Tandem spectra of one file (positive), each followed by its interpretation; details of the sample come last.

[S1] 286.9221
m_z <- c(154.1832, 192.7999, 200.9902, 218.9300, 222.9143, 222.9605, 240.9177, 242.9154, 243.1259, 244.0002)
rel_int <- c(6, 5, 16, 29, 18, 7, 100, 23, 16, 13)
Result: Likely inorganic or metal-containing ion. This scan alone may not settle the call. Confidence 0.71. Eluted at 594 s.

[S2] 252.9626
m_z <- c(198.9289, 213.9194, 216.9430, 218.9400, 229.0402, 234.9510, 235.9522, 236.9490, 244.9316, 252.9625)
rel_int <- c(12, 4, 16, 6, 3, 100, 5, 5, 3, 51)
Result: Likely inorganic or metal-containing ion. Confidence 0.80. Eluted at 244 s.

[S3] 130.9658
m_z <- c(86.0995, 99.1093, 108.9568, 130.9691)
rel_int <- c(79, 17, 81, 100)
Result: Likely inorganic or metal-containing ion. This scan alone may not settle the call. Confidence 0.67. Eluted at 110 s.

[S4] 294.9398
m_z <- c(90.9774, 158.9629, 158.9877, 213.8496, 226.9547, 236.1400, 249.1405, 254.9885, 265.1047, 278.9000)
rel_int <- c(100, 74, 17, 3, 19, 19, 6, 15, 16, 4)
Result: Likely inorganic or metal-containing ion. Confidence 0.80. Eluted at 562 s.

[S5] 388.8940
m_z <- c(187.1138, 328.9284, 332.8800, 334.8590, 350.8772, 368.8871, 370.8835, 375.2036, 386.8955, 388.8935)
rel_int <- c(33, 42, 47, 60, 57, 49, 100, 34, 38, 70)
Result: Neutral losses: H2O to 370.8835, HF to 368.8871, 3 H2O to 334.8590. Eluted at 301 s.

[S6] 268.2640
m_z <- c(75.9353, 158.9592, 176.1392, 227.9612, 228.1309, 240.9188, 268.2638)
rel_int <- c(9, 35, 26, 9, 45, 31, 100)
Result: Composition C17H34NO+; not identified further. This scan alone may not settle the call. Much of the strong signal is not assigned to this ion. Eluted at 595 s.

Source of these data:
Species: Homo sapiens
Mass spectrometer: maXis
Preparation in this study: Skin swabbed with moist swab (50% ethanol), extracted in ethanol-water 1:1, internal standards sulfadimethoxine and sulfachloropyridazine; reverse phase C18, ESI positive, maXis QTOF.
This injection: extract: ethanol-water 1:1; method: C18 reverse phase, ESI positive, maXis; material: facial skin swab; clinical group: healthy
Project: Shiseido skin samples
